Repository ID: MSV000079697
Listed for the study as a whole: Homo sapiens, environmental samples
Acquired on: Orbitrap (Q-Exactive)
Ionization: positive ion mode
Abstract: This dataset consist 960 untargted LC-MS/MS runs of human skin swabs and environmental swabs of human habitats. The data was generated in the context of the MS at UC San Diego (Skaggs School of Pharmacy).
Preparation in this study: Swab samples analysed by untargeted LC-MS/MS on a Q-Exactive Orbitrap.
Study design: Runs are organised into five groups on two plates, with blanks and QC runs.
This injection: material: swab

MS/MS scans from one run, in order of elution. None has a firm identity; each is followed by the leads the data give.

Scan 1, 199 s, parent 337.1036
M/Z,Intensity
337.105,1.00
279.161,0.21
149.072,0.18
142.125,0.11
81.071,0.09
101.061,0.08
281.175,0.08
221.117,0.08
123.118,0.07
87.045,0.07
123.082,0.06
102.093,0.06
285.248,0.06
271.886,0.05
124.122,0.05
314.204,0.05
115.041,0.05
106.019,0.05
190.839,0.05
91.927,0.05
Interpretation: Best ion formula, uncertain: C18H18NaO5+. Another ion of the same compound would help confirm this.

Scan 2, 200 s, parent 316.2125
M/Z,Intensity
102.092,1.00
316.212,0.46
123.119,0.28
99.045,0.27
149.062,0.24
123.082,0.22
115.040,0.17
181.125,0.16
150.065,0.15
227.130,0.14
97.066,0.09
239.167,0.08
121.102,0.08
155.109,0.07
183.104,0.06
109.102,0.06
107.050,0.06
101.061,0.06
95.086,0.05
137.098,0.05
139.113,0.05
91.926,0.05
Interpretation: Best ion formula, uncertain: C16H30NO5+. A better scan would help confirm this.

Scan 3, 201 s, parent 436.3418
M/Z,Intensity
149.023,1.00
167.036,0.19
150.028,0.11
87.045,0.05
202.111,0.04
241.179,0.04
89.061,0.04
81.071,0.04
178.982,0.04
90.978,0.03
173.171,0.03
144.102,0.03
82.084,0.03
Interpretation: The ion is C26H46NO4+. Class: Benzene and substituted derivatives. A better scan would help confirm this.
Chance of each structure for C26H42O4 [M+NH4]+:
- Dinonyl phthalate, CCCCCCCCCOC(=O)c1ccccc1C(=O)OCCCCCCCCC, p=0.20
- 2-octadecoxycarbonylbenzoic acid, CCCCCCCCCCCCCCCCCCOC(=O)c1ccccc1C(=O)O, p=0.07
- 2-(16-methylheptadecan-7-yloxycarbonyl)benzoic acid, CCCCCCC(CCCCCCCCC(C)C)OC(=O)c1ccccc1C(=O)O, p=0.05
- Octyl decyl phthalate, CCCCCCCCCCOC(=O)c1ccccc1C(=O)OCCCCCCCC, p=0.03
- 2-(16-methylheptadecan-5-yloxycarbonyl)benzoic acid, CCCCC(CCCCCCCCCCC(C)C)OC(=O)c1ccccc1C(=O)O, p=0.03
- other, p=0.62

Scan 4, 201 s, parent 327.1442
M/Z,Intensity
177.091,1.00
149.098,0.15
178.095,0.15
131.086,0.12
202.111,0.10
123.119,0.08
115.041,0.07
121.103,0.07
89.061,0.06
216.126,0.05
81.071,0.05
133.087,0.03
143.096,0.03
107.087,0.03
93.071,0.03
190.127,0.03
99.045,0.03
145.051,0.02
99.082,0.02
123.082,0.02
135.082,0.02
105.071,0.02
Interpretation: Best ion formula, uncertain: C16H23O7+.

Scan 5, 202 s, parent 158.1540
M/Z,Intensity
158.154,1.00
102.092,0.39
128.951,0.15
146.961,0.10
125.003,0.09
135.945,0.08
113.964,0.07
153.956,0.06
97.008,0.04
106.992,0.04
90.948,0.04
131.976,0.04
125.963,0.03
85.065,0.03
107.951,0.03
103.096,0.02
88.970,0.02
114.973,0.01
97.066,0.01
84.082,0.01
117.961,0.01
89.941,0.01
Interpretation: Best ion formula, uncertain: C9H20NO+.

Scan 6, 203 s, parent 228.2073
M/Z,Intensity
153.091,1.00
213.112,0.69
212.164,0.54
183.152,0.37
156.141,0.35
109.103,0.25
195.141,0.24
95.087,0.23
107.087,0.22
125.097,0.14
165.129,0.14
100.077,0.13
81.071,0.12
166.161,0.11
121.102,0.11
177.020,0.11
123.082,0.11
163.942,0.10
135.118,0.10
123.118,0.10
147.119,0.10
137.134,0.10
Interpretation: Best ion formula, uncertain: C12H26N3O+. This spectrum alone may not be enough to confirm it. Some main peaks are unassigned, so the spectrum may be mixed.

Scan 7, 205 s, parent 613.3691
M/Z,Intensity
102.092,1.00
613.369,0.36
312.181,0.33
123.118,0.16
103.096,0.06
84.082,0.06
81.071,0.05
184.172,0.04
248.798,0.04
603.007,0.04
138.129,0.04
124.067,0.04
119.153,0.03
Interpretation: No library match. Formula candidates: C31H53N2O10+ (score 0.10, explains 41%). By mass alone: 102.092 C5H12NO+.

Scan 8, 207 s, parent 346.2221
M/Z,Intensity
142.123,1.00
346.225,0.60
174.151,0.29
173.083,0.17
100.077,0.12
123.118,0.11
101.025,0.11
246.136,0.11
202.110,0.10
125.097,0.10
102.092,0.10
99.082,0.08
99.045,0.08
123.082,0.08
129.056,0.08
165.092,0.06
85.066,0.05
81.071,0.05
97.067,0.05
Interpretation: Best ion formula, uncertain: C17H32NO6+. A better scan would help confirm this.

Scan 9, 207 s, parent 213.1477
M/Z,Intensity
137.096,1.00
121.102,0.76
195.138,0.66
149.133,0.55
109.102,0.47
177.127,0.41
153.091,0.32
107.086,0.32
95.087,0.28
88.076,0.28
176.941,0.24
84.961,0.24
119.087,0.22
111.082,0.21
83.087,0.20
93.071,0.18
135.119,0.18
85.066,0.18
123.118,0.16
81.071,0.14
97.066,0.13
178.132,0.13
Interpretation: Ion C12H21O3+, likely [M+H]+ of C12H20O3; structure open. A better scan would help confirm this.

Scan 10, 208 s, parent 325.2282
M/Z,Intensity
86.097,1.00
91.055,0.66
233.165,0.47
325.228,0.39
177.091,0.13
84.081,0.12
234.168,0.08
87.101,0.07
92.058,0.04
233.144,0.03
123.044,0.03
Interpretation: Likely Denatonium, CC[N+](CC)(CC(=O)Nc1c(C)cccc1C)Cc1ccccc1 (C21H29N2O, [M]+). Class: Carboxylic acids and derivatives.
Chance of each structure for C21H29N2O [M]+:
- Denatonium, CC[N+](CC)(CC(=O)Nc1c(C)cccc1C)Cc1ccccc1, p=0.89
- other, p=0.11

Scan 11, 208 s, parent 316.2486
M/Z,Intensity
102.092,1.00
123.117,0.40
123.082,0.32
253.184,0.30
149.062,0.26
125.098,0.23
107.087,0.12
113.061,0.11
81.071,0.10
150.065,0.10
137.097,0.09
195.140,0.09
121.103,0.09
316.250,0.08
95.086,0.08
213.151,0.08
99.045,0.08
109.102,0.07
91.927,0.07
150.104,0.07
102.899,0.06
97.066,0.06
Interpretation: Best ion formula, uncertain: C17H34NO4+.

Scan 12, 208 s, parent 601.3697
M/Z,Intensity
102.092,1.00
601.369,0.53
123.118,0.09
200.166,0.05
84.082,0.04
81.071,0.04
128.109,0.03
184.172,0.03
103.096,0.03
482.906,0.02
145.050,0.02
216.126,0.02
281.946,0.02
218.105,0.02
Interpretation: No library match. Formula candidates: C30H53N2O10+ (score 0.10, explains 46%). By mass alone: 102.092 C5H12NO+.

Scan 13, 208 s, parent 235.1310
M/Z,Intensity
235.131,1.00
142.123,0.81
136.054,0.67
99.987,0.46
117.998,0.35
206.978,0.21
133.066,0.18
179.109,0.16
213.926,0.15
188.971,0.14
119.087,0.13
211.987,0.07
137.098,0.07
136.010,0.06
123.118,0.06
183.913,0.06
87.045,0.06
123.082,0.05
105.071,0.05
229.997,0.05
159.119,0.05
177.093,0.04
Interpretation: The ion is C12H20NaO3+. Another ion of the same compound would help confirm this. Some main peaks are unassigned, so the spectrum may be mixed.

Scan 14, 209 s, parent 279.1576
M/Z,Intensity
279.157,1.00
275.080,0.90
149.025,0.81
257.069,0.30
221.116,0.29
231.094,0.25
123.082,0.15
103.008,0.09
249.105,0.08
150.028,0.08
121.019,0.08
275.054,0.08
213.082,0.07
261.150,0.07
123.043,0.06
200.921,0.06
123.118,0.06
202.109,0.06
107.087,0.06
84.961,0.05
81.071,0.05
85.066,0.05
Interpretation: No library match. No formula scored well. By mass alone: 107.087 C8H11+, 81.071 C6H9+.

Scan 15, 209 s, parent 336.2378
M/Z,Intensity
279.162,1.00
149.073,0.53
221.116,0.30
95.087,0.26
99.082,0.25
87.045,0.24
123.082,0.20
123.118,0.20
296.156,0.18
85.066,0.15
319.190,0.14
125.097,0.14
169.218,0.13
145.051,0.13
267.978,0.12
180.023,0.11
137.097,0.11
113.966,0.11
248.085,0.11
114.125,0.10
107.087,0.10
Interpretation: Best ion formula, uncertain: C16H34NO6+. This spectrum alone may not be enough to confirm it. Some main peaks are unassigned, so the spectrum may be mixed.

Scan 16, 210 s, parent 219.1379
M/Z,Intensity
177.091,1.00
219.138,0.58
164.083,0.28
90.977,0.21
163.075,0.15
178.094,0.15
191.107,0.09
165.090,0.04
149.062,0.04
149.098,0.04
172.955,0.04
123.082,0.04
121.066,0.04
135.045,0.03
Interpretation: Ion C14H19O2+, likely [M+H]+ of C14H18O2; structure open.
Chance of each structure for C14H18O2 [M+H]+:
- 2,2,7,7-tetramethyl-3,6-dihydrofuro[3,2-g][1]benzofuran, CC1(C)Cc2ccc3c(c2O1)OC(C)(C)C3, p=0.22
- 2,2-dimethyl-7-(2-methylprop-2-enoxy)-3H-1-benzofuran, C=C(C)COc1cccc2c1OC(C)(C)C2, p=0.16
- 3,8-dimethyl-2,3,4,7,8,9-hexahydropyrano[2,3-g]chromene, CC1COc2cc3c(cc2C1)OCC(C)C3, p=0.06
- other, p=0.56

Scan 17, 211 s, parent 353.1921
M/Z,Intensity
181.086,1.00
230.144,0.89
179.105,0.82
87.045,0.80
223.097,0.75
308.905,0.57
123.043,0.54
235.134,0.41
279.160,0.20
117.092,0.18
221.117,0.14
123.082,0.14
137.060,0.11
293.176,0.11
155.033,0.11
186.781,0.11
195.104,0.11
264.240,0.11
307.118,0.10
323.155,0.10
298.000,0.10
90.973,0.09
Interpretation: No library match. No formula scored well. By mass alone: 117.092 C6H13O2+, 87.045 C4H7O2+.

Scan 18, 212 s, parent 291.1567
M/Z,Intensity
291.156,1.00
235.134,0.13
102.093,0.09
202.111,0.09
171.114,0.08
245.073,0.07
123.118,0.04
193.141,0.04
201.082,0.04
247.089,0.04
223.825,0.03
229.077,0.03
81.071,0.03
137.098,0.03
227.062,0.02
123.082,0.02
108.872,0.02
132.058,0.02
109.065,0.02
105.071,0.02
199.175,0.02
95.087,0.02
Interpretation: Best ion formula, uncertain: C15H24NaO4+. A better scan would help confirm this.

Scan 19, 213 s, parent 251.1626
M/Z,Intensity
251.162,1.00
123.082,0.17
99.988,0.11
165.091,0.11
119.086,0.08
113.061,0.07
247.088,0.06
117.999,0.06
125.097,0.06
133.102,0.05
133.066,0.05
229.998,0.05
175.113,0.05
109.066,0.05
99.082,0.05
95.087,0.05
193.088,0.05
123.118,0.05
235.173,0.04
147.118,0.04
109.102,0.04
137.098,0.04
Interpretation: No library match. No formula scored well. By mass alone: 109.102 C8H13+.

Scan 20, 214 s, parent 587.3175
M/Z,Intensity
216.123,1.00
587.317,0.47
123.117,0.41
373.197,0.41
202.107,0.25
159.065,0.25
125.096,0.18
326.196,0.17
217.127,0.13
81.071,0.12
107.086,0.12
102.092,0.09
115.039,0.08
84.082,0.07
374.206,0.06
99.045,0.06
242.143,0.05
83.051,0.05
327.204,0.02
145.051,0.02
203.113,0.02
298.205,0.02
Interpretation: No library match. No formula scored well. By mass alone: 115.039 C5H7O3+, 107.086 C8H11+, 102.092 C5H12NO+, 81.071 C6H9+.

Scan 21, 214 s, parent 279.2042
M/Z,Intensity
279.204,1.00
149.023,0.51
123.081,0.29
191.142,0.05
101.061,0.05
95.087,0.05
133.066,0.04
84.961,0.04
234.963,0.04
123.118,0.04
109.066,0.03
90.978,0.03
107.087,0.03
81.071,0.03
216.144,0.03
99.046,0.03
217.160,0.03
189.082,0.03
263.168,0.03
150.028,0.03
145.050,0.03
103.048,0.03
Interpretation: The ion is C14H28N2NaO2+. Another ion of the same compound would help confirm this.

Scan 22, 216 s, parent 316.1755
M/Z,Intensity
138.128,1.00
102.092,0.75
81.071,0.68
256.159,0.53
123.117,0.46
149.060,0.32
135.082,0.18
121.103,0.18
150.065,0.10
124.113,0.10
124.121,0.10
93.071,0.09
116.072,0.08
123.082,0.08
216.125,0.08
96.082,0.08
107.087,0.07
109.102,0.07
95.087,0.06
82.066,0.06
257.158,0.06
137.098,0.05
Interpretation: Best ion formula, uncertain: C15H26NO6+. This spectrum alone may not be enough to confirm it.
